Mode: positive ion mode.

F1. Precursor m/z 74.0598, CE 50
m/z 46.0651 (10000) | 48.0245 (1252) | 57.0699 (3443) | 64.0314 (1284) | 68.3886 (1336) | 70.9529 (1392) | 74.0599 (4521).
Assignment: Likely formula C3H7NO ([M+H]+, ion C3H8NO+). A better scan would help confirm this. The spectrum may be mixed. Retention 248 s.
Structure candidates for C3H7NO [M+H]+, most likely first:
  Dimethylformamide, CN(C)C=O 0.35
  N-Methylacetamide, CNC(C)=O 0.09
  2-methyloxiran-2-amine, CC1(N)CO1 0.07
  not listed 0.49
Peak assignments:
  m/z 74.0599 C3H8NO+ precursor
  m/z 46.0651 C2H8N+ (loss of CO)

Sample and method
MS platform: Thermo Orbitrap Exploris 240
Run type: blank
Study: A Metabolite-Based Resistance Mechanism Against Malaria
